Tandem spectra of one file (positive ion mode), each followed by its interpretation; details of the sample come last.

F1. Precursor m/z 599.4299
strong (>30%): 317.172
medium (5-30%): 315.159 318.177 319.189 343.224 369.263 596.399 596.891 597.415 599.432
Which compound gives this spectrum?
Best ion formula, uncertain: C37H59O6+. It comes off at 8.2 min.

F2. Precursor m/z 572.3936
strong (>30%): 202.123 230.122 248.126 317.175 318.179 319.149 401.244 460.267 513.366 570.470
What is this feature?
No formula scored well. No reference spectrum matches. It comes off at 7.9 min.

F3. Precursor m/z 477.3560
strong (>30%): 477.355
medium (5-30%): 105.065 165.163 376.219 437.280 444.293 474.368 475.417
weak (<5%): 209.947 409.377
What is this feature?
Best ion formula, uncertain: C29H49O5+. This scan alone may not settle the call. It comes off at 7.9 min.

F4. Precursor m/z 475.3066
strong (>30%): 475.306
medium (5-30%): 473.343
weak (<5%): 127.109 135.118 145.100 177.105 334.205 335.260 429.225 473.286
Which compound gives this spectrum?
No formula scored well. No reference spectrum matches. It comes off at 6.2 min.

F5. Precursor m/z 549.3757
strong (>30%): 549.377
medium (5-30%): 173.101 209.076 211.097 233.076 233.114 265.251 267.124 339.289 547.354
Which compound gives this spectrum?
No formula scored well. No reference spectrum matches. It comes off at 7.3 min.

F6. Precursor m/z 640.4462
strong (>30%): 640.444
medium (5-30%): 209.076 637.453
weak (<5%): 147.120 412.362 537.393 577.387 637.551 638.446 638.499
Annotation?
Best ion formula, uncertain: C37H64NNaO4P+. This scan alone may not settle the call. It comes off at 8.3 min.

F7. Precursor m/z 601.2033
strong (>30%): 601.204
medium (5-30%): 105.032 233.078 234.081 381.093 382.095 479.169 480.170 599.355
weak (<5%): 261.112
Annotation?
No formula scored well. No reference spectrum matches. It comes off at 6.2 min.

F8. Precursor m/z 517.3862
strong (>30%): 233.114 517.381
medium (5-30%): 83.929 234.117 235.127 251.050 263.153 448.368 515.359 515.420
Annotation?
C30H54NaO5+; most likely C30H54O5 as [M+Na]+. No structure assigned. This scan alone may not settle the call. It comes off at 8.3 min.

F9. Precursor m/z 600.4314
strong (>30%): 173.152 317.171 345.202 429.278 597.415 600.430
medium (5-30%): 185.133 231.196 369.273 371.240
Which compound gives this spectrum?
Best ion formula, uncertain: C35H60NaO6+. The selected precursor is its M+1 isotope peak. It comes off at 8.2 min.

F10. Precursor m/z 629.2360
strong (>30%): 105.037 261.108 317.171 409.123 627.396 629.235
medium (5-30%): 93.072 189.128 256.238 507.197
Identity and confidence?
No formula scored well. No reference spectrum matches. It comes off at 6.5 min.

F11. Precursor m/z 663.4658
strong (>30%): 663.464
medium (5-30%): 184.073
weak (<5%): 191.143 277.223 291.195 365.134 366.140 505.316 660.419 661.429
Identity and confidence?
No formula scored well. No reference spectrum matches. It comes off at 6.2 min.

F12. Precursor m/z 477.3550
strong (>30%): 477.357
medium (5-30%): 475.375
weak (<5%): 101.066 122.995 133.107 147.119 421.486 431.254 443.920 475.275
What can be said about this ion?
Best ion formula, uncertain: C29H49O5+. This scan alone may not settle the call. It comes off at 7.8 min.

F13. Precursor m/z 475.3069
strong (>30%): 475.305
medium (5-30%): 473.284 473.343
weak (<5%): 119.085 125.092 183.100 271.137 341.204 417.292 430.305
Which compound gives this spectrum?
Best ion formula, uncertain: C28H43O6+. This scan alone may not settle the call. It comes off at 6.1 min.

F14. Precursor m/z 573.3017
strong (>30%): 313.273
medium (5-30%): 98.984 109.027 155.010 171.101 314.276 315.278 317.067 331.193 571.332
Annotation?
A weak lead: LPI 16:0, C25H49O12P, [M+H]+. This scan alone may not settle the call. It comes off at 5.5 min.

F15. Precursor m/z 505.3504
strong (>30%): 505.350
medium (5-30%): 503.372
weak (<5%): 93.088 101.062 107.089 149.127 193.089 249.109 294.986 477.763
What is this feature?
Best ion formula, uncertain: C30H49O6+. This scan alone may not settle the call. It comes off at 7.6 min.

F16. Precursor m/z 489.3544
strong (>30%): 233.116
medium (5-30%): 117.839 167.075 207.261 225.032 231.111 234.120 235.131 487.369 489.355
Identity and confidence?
Best ion formula, uncertain: C30H49O5+. This scan alone may not settle the call. It comes off at 7.9 min.

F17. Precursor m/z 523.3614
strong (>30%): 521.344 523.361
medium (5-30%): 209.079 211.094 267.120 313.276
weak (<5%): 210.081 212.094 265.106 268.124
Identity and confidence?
Ion formula C28H52NaO7+; adduct and structure open. It comes off at 7.3 min.

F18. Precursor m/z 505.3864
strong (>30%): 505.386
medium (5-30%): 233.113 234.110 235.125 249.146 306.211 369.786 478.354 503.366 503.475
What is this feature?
Best ion formula, uncertain: C31H53O5+. This scan alone may not settle the call. It comes off at 8.2 min.

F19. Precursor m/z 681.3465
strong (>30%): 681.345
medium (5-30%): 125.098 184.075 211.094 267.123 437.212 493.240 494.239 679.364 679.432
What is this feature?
No formula scored well. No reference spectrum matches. It comes off at 5.1 min.

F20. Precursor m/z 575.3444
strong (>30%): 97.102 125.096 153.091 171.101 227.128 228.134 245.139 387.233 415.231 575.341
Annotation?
Best ion formula, uncertain: C29H51O11+. It comes off at 5.0 min.

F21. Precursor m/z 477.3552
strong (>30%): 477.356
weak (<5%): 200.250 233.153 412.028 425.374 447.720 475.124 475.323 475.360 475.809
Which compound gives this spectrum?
Best ion formula, uncertain: C29H49O5+. This scan alone may not settle the call. It comes off at 7.9 min.

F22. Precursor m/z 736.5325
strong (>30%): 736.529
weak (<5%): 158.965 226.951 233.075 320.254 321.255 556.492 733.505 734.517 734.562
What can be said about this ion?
Ion formula C40H75NNaO9+; adduct and structure open. Another ion of the same compound would help confirm this. It comes off at 8.1 min.

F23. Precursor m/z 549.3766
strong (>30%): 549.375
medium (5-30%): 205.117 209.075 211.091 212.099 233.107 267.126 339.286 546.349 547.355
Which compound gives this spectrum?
No formula scored well. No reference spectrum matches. It comes off at 7.3 min.

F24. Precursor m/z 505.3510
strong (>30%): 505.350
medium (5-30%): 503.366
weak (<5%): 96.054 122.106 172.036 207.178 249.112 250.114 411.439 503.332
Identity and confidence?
Best ion formula, uncertain: C30H49O6+. This scan alone may not settle the call. It comes off at 7.6 min.

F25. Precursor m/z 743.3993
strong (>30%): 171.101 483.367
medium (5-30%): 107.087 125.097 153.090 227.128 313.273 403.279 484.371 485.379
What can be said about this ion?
Fragment formulas: 483.367 C28H51O6+, 171.101 C9H15O3+, 125.097 C8H13O+. A weak lead: PI 25:1;O2, C34H63O15P, [M+H]+. It comes off at 6.0 min.

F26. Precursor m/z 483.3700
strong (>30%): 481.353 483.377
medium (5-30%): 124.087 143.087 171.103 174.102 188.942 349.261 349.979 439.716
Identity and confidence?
By mass alone: 124.087 C6H10N3+. No formula scored well. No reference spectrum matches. It comes off at 7.3 min.

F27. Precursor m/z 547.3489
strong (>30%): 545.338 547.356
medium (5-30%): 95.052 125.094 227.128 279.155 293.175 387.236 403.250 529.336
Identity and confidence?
Losses from the precursor: H2O to 529.336. No formula scored well. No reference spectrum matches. It comes off at 5.0 min.

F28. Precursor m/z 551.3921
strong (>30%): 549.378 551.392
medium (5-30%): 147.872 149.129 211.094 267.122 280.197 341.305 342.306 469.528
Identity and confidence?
Main product ions: 341.305 C21H41O3+, 211.094 C9H16NaO4+. Best ion formula, uncertain: C30H56NaO7+. It comes off at 7.7 min.

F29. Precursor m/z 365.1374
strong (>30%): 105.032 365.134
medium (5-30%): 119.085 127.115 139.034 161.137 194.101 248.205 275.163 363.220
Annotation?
Ion formula C20H22NaO5+; adduct and structure open. Another ion of the same compound would help confirm this. It comes off at 5.7 min.

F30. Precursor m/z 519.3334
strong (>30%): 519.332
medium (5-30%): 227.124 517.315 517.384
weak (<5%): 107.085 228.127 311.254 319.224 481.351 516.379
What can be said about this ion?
No formula scored well. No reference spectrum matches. It comes off at 6.1 min.

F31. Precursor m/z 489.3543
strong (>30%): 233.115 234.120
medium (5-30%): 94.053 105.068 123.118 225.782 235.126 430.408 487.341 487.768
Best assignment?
Best ion formula, uncertain: C30H49O5+. This scan alone may not settle the call. Some main peaks are unassigned, so the spectrum may be mixed. It comes off at 7.8 min.

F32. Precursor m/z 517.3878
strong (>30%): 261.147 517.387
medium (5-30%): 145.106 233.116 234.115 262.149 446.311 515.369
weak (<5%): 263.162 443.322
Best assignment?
Best ion formula, uncertain: C32H53O5+. It comes off at 7.9 min.

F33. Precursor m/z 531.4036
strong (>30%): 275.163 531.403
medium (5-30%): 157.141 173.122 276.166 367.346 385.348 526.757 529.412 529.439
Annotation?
Losses from the precursor: C6H10O4 to 385.348. Best ion formula, uncertain: C33H55O5+. This scan alone may not settle the call. Some main peaks are unassigned, so the spectrum may be mixed. It comes off at 8.3 min.

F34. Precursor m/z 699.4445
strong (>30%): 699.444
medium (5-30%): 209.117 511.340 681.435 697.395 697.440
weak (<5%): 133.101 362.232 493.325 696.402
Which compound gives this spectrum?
Losses from the precursor: H2O to 681.435. By mass alone: 133.101 C10H13+. No formula scored well. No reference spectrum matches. It comes off at 5.7 min.

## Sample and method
Species named by the depositors: Homo sapiens
Instrument: maXis
Preparation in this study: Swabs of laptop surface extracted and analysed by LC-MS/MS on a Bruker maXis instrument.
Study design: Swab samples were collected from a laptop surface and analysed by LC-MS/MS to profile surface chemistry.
Material: laptop surface swab
Setting: laptop surface
Dataset: laptop v3
Repository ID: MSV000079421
